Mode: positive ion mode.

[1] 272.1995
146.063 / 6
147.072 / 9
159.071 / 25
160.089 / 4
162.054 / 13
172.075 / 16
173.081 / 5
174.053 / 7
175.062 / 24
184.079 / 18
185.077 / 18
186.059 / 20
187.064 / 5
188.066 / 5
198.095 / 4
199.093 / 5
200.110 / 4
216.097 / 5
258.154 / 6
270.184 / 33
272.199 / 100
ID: Best ion formula, uncertain: C18H26NO+. A better scan would help confirm this. RT = 7.6 min

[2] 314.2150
83.087 / 5 <C6H11+>
117.034 / 4 <C8H5O+ loss of C12H23NO>
120.109 / 6
146.065 / 19
147.075 / 4
154.066 / 9 <C11H8N+ loss of C9H20O2>
161.073 / 4
174.055 / 10 <C10H8NO2+ loss of C10H20>
175.065 / 19
176.069 / 10 <C10H10NO2+ loss of C10H18>
186.057 / 11 <C11H8NO2+ loss of C9H20>
187.059 / 8
188.068 / 27 <C11H10NO2+ loss of C9H18>
201.077 / 4
202.121 / 4 <C13H16NO+ loss of C7H12O>
221.178 / 5
229.126 / 7
268.206 / 5 <C19H26N+ loss of CH2O2>
291.717 / 6
296.191 / 6
312.197 / 10
314.211 / 100 <C20H28NO2+ precursor>
ID: Likely formula C20H27NO2 ([M+H]+, ion C20H28NO2+). Likely class: Quinolines and derivatives. A better scan would help confirm this. RT = 7.9 min.
Possible structures for C20H27NO2 [M+H]+ (probability): 1-hydroxy-2-[(Z)-undec-4-enyl]quinolin-4-one, CCCCCCC=CCCCc1cc(=O)c2ccccc2n1O (18%); CCCCCCC=CCCCc1[nH]c2ccccc2c(=O)c1O (in silico) (3%); other (79%)

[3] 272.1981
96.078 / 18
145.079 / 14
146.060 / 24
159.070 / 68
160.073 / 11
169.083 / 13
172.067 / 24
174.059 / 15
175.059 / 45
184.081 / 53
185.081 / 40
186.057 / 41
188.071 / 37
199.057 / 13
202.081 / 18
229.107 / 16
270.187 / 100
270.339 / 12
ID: Likely magnesium adduct ion: MgC13H27N3Na+. A better scan would help confirm this. RT = 7.8 min

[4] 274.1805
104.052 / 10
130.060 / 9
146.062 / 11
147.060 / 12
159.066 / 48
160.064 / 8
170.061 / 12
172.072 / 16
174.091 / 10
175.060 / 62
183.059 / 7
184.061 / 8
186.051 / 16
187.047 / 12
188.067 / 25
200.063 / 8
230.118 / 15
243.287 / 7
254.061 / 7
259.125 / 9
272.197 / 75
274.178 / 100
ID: Best ion formula, uncertain: C17H24NO2+. Some main peaks are unassigned, so the spectrum may be mixed. RT = 7.6 min

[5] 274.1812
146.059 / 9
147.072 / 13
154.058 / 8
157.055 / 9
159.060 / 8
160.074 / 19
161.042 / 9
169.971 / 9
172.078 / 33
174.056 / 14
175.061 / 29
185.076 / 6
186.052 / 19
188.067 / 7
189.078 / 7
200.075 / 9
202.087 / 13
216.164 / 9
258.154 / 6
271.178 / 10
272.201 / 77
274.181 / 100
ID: Best ion formula, uncertain: C17H24NO2+. A better scan would help confirm this. RT = 7.9 min

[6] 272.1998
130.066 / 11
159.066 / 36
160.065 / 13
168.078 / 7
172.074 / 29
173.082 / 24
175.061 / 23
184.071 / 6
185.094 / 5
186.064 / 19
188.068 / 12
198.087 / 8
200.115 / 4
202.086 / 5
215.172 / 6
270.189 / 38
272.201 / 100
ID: Likely formula C18H25NO ([M+H]+, ion C18H26NO+). RT = 7.9 min

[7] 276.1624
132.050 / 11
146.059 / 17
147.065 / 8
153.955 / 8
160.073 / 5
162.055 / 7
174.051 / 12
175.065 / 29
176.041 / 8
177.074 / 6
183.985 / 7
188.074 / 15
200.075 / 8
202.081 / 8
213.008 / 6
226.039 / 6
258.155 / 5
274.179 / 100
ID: Best ion formula, uncertain: C16H22NO3+. A better scan would help confirm this. Some main peaks are unassigned, so the spectrum may be mixed. RT = 7.8 min

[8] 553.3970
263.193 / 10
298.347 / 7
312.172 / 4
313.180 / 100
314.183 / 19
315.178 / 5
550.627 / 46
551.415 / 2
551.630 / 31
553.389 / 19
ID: Best ion formula, uncertain: C30H58NaO5S+. A better scan would help confirm this. RT = 7.6 min

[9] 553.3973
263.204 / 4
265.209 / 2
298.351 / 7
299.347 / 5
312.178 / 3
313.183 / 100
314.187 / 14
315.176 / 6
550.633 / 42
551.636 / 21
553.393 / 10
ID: Best ion formula, uncertain: C30H58NaO5S+. A better scan would help confirm this. RT = 7.7 min.
Possible structures for C30H58O5S [M+Na]+ (probability): Didodecyl 3,3'-sulphinylbispropionate, CCCCCCCCCCCCOC(=O)CC[S+]([O-])CCC(=O)OCCCCCCCCCCCC (20%); other (80%)

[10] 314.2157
104.046 / 3
131.071 / 3
146.065 / 10
147.067 / 10
160.058 / 4
162.039 / 4
174.055 / 7 <C10H8NO2+ loss of C10H20>
175.064 / 46
176.072 / 7 <C10H10NO2+ loss of C10H18>
184.072 / 3
185.076 / 3
186.056 / 16 <C11H8NO2+ loss of C9H20>
186.231 / 3
188.072 / 34 <C11H10NO2+ loss of C9H18>
189.071 / 8
198.088 / 3
200.063 / 6
212.107 / 3 <C14H14NO+ loss of C6H14O>
240.089 / 3
285.114 / 3
312.363 / 4
314.212 / 100 <C20H28NO2+ precursor>
ID: Best ion formula, uncertain: C20H28NO2+. A better scan would help confirm this. RT = 7.8 min.
Possible structures for C20H27NO2 [M+H]+ (probability): 1-hydroxy-2-[(Z)-undec-4-enyl]quinolin-4-one, CCCCCCC=CCCCc1cc(=O)c2ccccc2n1O (9%); 1-methoxy-3-methyl-2-[(E)-non-2-enyl]quinolin-4-one, CCCCCCC=CCc1c(C)c(=O)c2ccccc2n1OC (4%); other (87%)

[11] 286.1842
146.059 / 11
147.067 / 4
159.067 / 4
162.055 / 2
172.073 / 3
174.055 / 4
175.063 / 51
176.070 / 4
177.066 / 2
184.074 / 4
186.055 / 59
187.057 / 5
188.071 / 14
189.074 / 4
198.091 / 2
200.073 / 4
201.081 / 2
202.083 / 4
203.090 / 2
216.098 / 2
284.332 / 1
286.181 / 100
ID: Likely calcium adduct ion: CaC15H29NNa+. RT = 7.8 min

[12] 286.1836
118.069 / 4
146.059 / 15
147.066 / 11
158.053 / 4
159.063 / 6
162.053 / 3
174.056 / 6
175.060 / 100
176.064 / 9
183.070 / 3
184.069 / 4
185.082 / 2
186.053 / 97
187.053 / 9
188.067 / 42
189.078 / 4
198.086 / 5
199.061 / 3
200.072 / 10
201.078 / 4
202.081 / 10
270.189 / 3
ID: Likely formula C18H23NO2 ([M+H]+, ion C18H24NO2+). RT = 7.6 min

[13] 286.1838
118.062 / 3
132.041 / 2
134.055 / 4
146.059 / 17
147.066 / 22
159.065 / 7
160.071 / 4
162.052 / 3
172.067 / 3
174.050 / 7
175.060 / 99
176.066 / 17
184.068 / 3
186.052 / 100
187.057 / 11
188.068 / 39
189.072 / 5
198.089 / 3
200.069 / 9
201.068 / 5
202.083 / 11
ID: Likely calcium adduct ion: CaC15H29NNa+. RT = 7.5 min

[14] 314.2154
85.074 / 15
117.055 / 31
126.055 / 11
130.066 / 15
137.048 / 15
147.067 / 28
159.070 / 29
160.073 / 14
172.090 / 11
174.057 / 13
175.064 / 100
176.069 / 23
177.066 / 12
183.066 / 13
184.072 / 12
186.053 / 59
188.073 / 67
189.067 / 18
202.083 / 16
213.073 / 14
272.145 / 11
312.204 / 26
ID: Best ion formula, uncertain: C20H28NO2+. A better scan would help confirm this. RT = 7.9 min

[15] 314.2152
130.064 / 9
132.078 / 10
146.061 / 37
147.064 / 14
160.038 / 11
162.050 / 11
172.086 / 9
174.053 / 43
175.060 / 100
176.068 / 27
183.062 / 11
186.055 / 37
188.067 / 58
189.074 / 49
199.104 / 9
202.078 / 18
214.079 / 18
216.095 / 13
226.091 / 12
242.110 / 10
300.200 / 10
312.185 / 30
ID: Best ion formula, uncertain: C20H28NO2+. A better scan would help confirm this. RT = 7.4 min

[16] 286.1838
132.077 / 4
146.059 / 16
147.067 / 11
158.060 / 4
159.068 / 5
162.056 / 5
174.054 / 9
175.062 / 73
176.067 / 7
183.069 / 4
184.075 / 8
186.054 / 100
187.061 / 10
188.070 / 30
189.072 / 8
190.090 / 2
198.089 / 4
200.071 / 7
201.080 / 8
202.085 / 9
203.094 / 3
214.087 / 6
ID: Likely calcium adduct ion: CaC15H29NNa+. RT = 7.6 min

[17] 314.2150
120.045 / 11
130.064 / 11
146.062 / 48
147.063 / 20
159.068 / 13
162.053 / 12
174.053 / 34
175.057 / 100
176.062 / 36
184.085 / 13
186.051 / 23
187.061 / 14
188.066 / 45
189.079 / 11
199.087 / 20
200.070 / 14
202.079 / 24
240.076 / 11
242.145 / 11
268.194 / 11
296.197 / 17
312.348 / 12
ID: Best ion formula, uncertain: C20H28NO2+. A better scan would help confirm this. RT = 7.6 min

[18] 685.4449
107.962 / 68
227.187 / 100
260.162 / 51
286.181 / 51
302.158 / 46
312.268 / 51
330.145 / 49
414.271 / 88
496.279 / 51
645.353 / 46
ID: [M+Na]+ of C42H63O4P, probably Tris(2,4-di-tert-butylphenyl)phosphate, CC(C)(C)c1ccc(OP(=O)(Oc2ccc(C(C)(C)C)cc2C(C)(C)C)Oc2ccc(C(C)(C)C)cc2C(C)(C)C)c(C(C)(C)C)c1. This ion alone may not settle the call. RT = 7.5 min

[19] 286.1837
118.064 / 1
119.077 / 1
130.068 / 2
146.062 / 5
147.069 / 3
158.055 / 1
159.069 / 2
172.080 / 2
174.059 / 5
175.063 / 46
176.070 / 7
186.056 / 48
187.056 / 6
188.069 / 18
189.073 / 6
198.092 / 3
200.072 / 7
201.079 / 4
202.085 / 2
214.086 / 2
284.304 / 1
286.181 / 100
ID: Likely calcium adduct ion: CaC15H29NNa+. RT = 7.9 min

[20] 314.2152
81.072 / 4
132.047 / 4
145.049 / 5
146.064 / 13
158.096 / 4 <C11H12N+ loss of C9H16O2>
159.059 / 7
160.033 / 5
162.050 / 5
174.046 / 9
175.062 / 72
176.068 / 15
186.056 / 17 <C11H8NO2+ loss of C9H20>
187.050 / 5
188.074 / 22
189.074 / 13
190.079 / 4
199.058 / 6
200.075 / 4
202.082 / 6
228.105 / 5
312.204 / 9
314.212 / 100 <C20H28NO2+ precursor>
ID: Likely formula C20H27NO2 ([M+H]+, ion C20H28NO2+). A better scan would help confirm this. RT = 7.7 min.
Possible structures for C20H27NO2 [M+H]+ (probability): 1-hydroxy-2-[(Z)-undec-4-enyl]quinolin-4-one, CCCCCCC=CCCCc1cc(=O)c2ccccc2n1O (20%); CCCCCCC=CCCCc1[nH]c2ccccc2c(=O)c1O (in silico) (3%); other (77%)

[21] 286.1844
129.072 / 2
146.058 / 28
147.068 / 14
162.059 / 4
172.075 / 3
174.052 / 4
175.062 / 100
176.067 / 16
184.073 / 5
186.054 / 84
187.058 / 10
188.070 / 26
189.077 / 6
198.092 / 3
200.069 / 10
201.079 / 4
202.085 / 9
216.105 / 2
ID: Likely calcium adduct ion: CaC15H29NNa+. RT = 7.8 min

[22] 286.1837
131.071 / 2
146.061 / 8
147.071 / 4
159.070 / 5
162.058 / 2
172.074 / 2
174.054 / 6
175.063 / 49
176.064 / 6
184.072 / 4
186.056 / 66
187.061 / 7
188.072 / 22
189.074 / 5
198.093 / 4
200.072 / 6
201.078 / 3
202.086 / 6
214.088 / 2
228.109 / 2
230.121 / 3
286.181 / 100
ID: Likely calcium adduct ion: CaC15H29NNa+. RT = 7.7 min

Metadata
Source: Pseudomonas aeruginosa
Instrument: microTOF LC
Sample: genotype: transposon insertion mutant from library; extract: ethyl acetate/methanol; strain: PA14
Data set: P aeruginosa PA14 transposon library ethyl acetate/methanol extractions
